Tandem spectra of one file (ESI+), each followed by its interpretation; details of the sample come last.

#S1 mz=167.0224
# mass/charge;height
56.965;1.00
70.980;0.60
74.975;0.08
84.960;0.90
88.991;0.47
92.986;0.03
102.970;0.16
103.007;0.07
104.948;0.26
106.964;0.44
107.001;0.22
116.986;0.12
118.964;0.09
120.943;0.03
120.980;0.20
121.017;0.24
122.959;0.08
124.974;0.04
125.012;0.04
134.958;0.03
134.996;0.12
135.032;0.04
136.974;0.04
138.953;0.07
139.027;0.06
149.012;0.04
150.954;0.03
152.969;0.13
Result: Reads as inorganic or metal-containing ion. Retention 1480 s.

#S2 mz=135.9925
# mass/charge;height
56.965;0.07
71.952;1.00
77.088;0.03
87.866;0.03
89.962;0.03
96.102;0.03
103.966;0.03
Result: Reads as inorganic or metal-containing ion. Retention 1481 s.

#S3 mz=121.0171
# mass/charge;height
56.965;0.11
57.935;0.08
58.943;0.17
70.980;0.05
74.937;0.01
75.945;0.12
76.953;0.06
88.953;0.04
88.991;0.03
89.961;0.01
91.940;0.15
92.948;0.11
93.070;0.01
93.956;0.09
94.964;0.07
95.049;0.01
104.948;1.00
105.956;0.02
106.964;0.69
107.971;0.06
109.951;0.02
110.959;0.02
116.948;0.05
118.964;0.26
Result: Reads as inorganic or metal-containing ion. Retention 1481 s.

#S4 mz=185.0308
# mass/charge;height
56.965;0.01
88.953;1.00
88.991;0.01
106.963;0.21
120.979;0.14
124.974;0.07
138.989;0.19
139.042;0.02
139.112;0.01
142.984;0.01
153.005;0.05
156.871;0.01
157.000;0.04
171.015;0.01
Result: Reads as inorganic or metal-containing ion. Retention 1482 s.

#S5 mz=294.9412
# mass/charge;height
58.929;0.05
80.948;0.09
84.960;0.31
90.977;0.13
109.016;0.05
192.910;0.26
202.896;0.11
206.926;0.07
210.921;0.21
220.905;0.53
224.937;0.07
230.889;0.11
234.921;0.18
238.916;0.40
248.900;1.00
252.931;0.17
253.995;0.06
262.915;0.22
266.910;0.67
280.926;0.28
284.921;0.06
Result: Reads as inorganic or metal-containing ion. Retention 1482 s.

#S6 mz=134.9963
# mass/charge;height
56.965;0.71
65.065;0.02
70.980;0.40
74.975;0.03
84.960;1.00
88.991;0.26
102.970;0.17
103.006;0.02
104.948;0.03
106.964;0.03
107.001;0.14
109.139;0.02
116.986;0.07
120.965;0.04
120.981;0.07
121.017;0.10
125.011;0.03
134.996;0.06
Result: Reads as calcium adduct ion (CaC2H7O4+). Retention 1482 s.

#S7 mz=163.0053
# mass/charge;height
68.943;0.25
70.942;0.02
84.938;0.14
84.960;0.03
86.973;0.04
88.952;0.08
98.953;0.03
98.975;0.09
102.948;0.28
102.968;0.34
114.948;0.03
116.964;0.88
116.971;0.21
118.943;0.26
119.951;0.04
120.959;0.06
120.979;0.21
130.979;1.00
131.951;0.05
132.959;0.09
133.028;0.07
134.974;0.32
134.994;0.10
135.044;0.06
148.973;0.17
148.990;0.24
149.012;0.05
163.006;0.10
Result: Reads as inorganic or metal-containing ion. Retention 1483 s.

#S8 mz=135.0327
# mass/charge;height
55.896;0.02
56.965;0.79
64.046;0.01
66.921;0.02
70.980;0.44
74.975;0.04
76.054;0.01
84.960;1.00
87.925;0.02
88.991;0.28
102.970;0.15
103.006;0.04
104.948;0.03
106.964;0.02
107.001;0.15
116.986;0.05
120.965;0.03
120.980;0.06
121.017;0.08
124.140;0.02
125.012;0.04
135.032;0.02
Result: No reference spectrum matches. No confident formula. Neutral losses: C2H4 to 107.001, C2H6O to 88.991. Retention 1484 s.

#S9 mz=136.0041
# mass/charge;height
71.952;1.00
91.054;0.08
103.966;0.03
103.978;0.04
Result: Reads as inorganic or metal-containing ion. This scan alone may not settle the call. Retention 1484 s.

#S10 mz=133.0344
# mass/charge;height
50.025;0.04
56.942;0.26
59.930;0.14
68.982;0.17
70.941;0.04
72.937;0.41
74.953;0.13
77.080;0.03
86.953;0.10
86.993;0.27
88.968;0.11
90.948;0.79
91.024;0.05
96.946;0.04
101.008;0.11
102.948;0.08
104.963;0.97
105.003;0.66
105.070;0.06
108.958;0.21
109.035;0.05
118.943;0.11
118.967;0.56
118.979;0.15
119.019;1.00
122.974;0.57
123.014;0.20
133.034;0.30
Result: Reads as magnesium adduct ion (MgC3H9O4+). This scan alone may not settle the call. Retention 1484 s.

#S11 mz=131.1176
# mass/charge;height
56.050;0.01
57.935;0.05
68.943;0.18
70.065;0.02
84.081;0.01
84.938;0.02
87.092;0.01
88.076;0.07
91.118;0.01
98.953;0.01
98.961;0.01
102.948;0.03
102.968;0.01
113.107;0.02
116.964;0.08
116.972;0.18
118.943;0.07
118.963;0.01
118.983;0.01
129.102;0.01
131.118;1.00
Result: The ion is C6H15N2O+. Retention 1484 s.

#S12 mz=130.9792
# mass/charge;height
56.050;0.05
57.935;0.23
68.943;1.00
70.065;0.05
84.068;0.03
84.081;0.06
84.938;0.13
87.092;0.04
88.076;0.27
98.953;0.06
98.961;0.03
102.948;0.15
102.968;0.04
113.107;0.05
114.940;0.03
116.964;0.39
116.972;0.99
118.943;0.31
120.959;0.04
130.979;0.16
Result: Reads as inorganic or metal-containing ion. Retention 1484 s.

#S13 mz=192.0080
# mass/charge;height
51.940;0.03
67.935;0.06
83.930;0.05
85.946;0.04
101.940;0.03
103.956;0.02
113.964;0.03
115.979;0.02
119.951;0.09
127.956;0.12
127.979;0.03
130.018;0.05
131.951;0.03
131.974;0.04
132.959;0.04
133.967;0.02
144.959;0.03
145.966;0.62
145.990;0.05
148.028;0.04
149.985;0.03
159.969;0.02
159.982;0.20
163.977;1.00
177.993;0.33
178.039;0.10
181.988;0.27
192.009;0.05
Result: Reads as inorganic or metal-containing ion. Retention 1486 s.

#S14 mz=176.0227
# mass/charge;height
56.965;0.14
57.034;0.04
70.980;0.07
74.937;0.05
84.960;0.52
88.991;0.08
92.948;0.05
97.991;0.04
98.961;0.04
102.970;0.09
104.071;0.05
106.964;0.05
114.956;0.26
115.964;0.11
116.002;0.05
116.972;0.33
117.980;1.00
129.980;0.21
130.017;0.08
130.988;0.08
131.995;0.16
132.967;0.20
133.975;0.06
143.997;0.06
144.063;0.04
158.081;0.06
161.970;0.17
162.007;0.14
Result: Reads as inorganic or metal-containing ion. Retention 1486 s.

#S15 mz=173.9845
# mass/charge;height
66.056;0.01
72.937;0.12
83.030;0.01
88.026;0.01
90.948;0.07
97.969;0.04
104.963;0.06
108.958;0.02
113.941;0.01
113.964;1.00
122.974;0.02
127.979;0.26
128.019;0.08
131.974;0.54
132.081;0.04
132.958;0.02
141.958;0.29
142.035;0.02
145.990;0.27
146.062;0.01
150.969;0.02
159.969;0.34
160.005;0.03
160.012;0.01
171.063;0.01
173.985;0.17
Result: Reads as inorganic or metal-containing ion. Retention 1487 s.

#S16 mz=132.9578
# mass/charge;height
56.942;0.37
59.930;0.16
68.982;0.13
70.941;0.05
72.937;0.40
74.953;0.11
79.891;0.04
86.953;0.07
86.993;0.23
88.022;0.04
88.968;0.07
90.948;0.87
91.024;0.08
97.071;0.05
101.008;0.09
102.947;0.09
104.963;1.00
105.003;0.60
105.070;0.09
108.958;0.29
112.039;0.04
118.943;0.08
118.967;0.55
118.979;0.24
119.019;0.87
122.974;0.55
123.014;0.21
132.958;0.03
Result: Reads as inorganic or metal-containing ion. Retention 1487 s.

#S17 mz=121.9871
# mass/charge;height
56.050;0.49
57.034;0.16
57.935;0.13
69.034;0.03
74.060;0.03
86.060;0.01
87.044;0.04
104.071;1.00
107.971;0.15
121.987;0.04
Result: Reads as inorganic or metal-containing ion. This scan alone may not settle the call. Retention 1487 s.

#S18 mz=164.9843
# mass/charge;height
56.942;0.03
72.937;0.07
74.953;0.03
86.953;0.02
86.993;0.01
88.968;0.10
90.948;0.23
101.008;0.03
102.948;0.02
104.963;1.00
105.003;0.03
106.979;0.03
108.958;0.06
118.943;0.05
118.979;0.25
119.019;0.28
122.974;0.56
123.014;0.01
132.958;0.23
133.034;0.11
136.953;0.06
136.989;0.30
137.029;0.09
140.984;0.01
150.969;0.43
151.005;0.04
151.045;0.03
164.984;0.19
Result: Reads as inorganic or metal-containing ion. Retention 1488 s.

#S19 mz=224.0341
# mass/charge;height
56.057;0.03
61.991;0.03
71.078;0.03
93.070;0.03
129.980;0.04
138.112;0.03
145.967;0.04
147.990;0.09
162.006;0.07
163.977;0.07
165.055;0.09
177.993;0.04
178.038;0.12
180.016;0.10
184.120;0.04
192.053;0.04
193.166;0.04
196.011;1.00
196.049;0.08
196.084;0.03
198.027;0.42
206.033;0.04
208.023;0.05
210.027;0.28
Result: Reads as metal adduct ion. Retention 1489 s.

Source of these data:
Instrument: Q Exactive HF
Preparation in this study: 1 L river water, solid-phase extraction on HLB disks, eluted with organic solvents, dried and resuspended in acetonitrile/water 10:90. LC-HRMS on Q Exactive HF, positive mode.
Material: river surface water
Setting: river, Luxembourg monitoring
Method: LC-HRMS Q Exactive HF, positive mode
Extract: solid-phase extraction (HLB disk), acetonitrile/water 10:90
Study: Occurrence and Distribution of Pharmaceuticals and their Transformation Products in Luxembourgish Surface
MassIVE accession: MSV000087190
